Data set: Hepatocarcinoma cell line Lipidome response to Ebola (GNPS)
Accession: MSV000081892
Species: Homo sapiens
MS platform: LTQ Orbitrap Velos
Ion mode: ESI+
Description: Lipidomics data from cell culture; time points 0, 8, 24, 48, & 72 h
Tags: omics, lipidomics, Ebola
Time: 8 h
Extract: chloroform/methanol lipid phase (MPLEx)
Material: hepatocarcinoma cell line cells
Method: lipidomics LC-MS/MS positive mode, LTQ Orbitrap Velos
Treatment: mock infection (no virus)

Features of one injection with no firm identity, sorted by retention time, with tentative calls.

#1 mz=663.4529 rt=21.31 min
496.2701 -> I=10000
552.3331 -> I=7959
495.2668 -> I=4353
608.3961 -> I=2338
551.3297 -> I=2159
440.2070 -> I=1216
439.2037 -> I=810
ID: Likely Tris(2,4-di-tert-butylphenyl)phosphate, CC(C)(C)c1ccc(OP(=O)(Oc2ccc(C(C)(C)C)cc2C(C)(C)C)Oc2ccc(C(C)(C)C)cc2C(C)(C)C)c(C(C)(C)C)c1 (C42H63O4P, [M+H]+).

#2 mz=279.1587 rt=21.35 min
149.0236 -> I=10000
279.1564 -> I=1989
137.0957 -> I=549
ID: Tentatively Dibutyl phthalate, CCCCOC(=O)c1ccccc1C(=O)OCCCC or a related isomer (C16H22O4, [M+H]+).
Fragment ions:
  m/z 137.0957 C9H13O+
  m/z 149.0236 C8H5O3+
  m/z 279.1564 C16H23O4+ (precursor)
Ranked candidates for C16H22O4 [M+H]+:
  Dibutyl phthalate, CCCCOC(=O)c1ccccc1C(=O)OCCCC, p=0.51
  Diisobutyl phthalate, CC(C)COC(=O)c1ccccc1C(=O)OCC(C)C, p=0.07
  MEHP, CCCCC(CC)COC(=O)c1ccccc1C(=O)O, p=0.05
  none of these, p=0.37

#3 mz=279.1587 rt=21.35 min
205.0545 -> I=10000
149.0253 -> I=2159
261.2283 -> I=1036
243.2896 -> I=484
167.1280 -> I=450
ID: The ion is C16H23O4+. A better scan would help confirm this. Some main peaks are unassigned, so the spectrum may be mixed.

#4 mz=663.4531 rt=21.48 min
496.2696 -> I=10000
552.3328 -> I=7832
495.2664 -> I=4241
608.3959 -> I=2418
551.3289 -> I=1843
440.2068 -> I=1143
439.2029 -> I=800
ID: Likely Tris(2,4-di-tert-butylphenyl)phosphate, CC(C)(C)c1ccc(OP(=O)(Oc2ccc(C(C)(C)C)cc2C(C)(C)C)Oc2ccc(C(C)(C)C)cc2C(C)(C)C)c(C(C)(C)C)c1 (C42H63O4P, [M+H]+).

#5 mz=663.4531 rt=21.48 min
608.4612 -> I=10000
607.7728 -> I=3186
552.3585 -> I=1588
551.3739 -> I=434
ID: The ion is C42H64O4P+. A better scan would help confirm this. Some main peaks are unassigned, so the spectrum may be mixed.

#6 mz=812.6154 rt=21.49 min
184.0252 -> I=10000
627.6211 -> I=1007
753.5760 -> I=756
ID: C46H87NO8P+; most likely C46H86NO8P as [M+H]+. No structure assigned. A better scan would help confirm this.
Fragment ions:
  m/z 184.0252 C7H6NO5+

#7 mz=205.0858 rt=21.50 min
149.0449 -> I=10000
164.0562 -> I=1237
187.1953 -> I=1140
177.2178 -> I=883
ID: Tentative composition C12H13O3+. A better scan would help confirm this. Some main peaks are unassigned, so the spectrum may be mixed.

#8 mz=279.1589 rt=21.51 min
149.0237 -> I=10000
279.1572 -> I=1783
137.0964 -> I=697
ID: Tentatively Dibutyl phthalate, CCCCOC(=O)c1ccccc1C(=O)OCCCC or a related isomer (C16H22O4, [M+H]+).
Fragment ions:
  m/z 137.0964 C9H13O+
  m/z 149.0237 C8H5O3+
  m/z 279.1572 C16H23O4+ (precursor)
Ranked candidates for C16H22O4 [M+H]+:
  Dibutyl phthalate, CCCCOC(=O)c1ccccc1C(=O)OCCCC, p=0.51
  Diisobutyl phthalate, CC(C)COC(=O)c1ccccc1C(=O)OCC(C)C, p=0.07
  MEHP, CCCCC(CC)COC(=O)c1ccccc1C(=O)O, p=0.05
  none of these, p=0.37

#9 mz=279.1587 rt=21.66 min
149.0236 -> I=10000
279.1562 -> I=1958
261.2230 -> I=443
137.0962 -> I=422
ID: Tentatively Dibutyl phthalate, CCCCOC(=O)c1ccccc1C(=O)OCCCC or a related isomer (C16H22O4, [M+H]+).
Fragment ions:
  m/z 137.0962 C9H13O+
  m/z 149.0236 C8H5O3+
  m/z 279.1562 C16H23O4+ (precursor)
Ranked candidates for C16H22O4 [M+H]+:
  Dibutyl phthalate, CCCCOC(=O)c1ccccc1C(=O)OCCCC, p=0.51
  Diisobutyl phthalate, CC(C)COC(=O)c1ccccc1C(=O)OCC(C)C, p=0.07
  MEHP, CCCCC(CC)COC(=O)c1ccccc1C(=O)O, p=0.05
  none of these, p=0.37

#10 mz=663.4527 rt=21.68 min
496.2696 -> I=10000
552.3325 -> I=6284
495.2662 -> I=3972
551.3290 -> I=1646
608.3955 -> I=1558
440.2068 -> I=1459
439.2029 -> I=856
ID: Likely Tris(2,4-di-tert-butylphenyl)phosphate, CC(C)(C)c1ccc(OP(=O)(Oc2ccc(C(C)(C)C)cc2C(C)(C)C)Oc2ccc(C(C)(C)C)cc2C(C)(C)C)c(C(C)(C)C)c1 (C42H63O4P, [M+H]+).

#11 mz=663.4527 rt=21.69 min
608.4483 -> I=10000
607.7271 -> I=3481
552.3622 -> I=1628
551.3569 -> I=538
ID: The ion is C42H64O4P+. A better scan would help confirm this. Some main peaks are unassigned, so the spectrum may be mixed.

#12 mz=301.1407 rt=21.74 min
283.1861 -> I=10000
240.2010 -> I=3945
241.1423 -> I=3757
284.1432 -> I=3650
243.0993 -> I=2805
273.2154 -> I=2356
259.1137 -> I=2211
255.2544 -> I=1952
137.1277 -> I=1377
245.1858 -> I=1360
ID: Tentative composition C16H22NaO4+. This ion alone may not settle the call. Some main peaks are unassigned, so the spectrum may be mixed.

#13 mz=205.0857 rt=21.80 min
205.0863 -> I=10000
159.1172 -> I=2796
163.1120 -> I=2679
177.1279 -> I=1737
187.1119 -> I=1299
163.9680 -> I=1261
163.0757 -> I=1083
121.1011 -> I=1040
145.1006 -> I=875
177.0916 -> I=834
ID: Tentative composition C12H13O3+. A better scan would help confirm this.

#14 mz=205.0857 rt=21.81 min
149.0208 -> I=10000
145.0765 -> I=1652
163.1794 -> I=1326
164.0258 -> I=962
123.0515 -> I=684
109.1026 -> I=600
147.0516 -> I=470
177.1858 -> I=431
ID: Tentative composition C12H13O3+. A better scan would help confirm this. Some main peaks are unassigned, so the spectrum may be mixed.

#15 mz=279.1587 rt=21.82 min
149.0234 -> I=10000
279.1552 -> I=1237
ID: C16H23O4+; most likely C16H22O4 as [M+H]+. No structure assigned. Likely class: Benzene and substituted derivatives.
Fragment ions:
  m/z 149.0234 C8H5O3+
Ranked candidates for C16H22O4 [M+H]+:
  Diisobutyl phthalate, CC(C)COC(=O)c1ccccc1C(=O)OCC(C)C, p=0.27
  Dibutyl phthalate, CCCCOC(=O)c1ccccc1C(=O)OCCCC, p=0.09
  Octyl hydrogen phthalate, CCCCCCCCOC(=O)c1ccccc1C(=O)O, p=0.08
  none of these, p=0.56

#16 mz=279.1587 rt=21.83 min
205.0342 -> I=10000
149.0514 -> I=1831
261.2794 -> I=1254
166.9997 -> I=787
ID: The ion is C16H23O4+. A better scan would help confirm this. Some main peaks are unassigned, so the spectrum may be mixed.

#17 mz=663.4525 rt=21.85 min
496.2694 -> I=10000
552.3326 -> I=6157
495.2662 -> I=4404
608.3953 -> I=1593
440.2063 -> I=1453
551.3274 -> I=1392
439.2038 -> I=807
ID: Likely Tris(2,4-di-tert-butylphenyl)phosphate, CC(C)(C)c1ccc(OP(=O)(Oc2ccc(C(C)(C)C)cc2C(C)(C)C)Oc2ccc(C(C)(C)C)cc2C(C)(C)C)c(C(C)(C)C)c1 (C42H63O4P, [M+H]+).

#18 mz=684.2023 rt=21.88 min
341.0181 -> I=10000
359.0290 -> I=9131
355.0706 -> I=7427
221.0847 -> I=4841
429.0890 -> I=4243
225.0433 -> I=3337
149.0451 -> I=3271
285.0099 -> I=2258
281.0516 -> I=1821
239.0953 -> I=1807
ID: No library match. Formula: undetermined. Small ions: 149.0451 C5H9O5+.

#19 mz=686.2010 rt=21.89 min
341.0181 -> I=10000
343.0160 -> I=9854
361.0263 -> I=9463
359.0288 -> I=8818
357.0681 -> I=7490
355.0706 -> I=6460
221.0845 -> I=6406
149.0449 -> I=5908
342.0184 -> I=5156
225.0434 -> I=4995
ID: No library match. Formula: undetermined. Small ions: 149.0449 C5H9O5+.

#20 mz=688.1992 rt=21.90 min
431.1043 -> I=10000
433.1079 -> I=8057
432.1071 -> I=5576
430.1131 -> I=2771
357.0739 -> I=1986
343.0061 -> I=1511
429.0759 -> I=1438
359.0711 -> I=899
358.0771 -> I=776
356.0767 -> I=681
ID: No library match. Tentative formulas, best first: C29H39NO16P+, score 0.26.

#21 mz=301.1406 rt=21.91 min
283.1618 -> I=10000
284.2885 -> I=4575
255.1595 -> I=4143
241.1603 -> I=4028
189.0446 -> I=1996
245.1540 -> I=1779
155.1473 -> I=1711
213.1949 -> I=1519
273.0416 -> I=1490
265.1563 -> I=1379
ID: The ion is C16H22NaO4+. This ion alone may not settle the call. Some main peaks are unassigned, so the spectrum may be mixed.

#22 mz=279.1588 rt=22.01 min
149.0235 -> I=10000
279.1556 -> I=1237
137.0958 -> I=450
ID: Tentatively Dibutyl phthalate, CCCCOC(=O)c1ccccc1C(=O)OCCCC or a related isomer (C16H22O4, [M+H]+).
Fragment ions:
  m/z 137.0958 C9H13O+
  m/z 149.0235 C8H5O3+
Ranked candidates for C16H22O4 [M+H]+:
  Dibutyl phthalate, CCCCOC(=O)c1ccccc1C(=O)OCCCC, p=0.51
  Diisobutyl phthalate, CC(C)COC(=O)c1ccccc1C(=O)OCC(C)C, p=0.07
  MEHP, CCCCC(CC)COC(=O)c1ccccc1C(=O)O, p=0.05
  none of these, p=0.37

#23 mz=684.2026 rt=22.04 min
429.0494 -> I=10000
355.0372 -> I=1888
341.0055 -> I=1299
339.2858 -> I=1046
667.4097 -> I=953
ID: Reads as siloxane background ion. A better scan would help confirm this.

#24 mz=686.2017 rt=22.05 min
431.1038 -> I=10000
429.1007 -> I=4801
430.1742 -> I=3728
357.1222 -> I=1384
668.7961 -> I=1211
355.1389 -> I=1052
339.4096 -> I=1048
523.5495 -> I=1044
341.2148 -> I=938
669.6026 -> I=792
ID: Reads as siloxane background ion. A better scan would help confirm this.

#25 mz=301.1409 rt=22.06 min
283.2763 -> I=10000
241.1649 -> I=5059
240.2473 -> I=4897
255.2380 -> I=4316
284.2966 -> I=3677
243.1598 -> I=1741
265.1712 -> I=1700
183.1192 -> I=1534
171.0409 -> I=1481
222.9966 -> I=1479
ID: The ion is C16H22NaO4+. This ion alone may not settle the call. Some main peaks are unassigned, so the spectrum may be mixed.

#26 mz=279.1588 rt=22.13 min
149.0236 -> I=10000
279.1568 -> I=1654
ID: C16H23O4+; most likely C16H22O4 as [M+H]+. No structure assigned.
Fragment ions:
  m/z 149.0236 C8H5O3+
  m/z 279.1568 C16H23O4+ (precursor)
Ranked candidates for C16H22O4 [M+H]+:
  Dibutyl phthalate, CCCCOC(=O)c1ccccc1C(=O)OCCCC, p=0.27
  Octyl hydrogen phthalate, CCCCCCCCOC(=O)c1ccccc1C(=O)O, p=0.07
  Diisobutyl phthalate, CC(C)COC(=O)c1ccccc1C(=O)OCC(C)C, p=0.07
  none of these, p=0.59

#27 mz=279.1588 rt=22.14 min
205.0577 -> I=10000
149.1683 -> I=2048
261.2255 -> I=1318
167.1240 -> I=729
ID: The ion is C16H23O4+. A better scan would help confirm this. Some main peaks are unassigned, so the spectrum may be mixed.

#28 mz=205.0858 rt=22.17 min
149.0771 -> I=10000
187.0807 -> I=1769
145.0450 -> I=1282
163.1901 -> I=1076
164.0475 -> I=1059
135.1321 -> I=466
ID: The ion is C12H13O3+. May be an in-source fragment. Some main peaks are unassigned, so the spectrum may be mixed.

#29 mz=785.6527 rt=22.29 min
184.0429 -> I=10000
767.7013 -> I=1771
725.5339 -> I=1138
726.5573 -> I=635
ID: Probably SM 40:2;O2, C45H89N2O6P, as [M+H]+.

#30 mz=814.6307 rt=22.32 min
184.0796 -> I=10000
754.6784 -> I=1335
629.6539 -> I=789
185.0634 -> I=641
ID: Tentative composition C46H89NO8P+. A better scan would help confirm this. Some main peaks are unassigned, so the spectrum may be mixed.

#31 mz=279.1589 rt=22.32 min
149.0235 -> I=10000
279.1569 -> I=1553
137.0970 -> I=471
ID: C16H23O4+; most likely C16H22O4 as [M+H]+. No structure assigned.
Fragment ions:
  m/z 137.0970 C9H13O+
  m/z 149.0235 C8H5O3+
  m/z 279.1569 C16H23O4+ (precursor)
Ranked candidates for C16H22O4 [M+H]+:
  Dibutyl phthalate, CCCCOC(=O)c1ccccc1C(=O)OCCCC, p=0.33
  Diisobutyl phthalate, CC(C)COC(=O)c1ccccc1C(=O)OCC(C)C, p=0.10
  Octyl hydrogen phthalate, CCCCCCCCOC(=O)c1ccccc1C(=O)O, p=0.07
  Butyl isobutyl phthalate, CCCCOC(=O)c1ccccc1C(=O)OCC(C)C, p=0.03
  none of these, p=0.47

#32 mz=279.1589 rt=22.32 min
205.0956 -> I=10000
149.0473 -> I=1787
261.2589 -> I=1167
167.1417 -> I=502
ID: The ion is C16H23O4+. A better scan would help confirm this. Some main peaks are unassigned, so the spectrum may be mixed.

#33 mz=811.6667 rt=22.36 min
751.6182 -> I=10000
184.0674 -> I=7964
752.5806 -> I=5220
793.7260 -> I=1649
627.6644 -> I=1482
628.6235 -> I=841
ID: Tentative composition C47H92N2O6P+. A better scan would help confirm this.

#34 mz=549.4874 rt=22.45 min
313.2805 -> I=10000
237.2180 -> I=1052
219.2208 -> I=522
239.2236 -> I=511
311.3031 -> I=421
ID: The ion is C35H65O4+. A better scan would help confirm this. Some main peaks are unassigned, so the spectrum may be mixed.
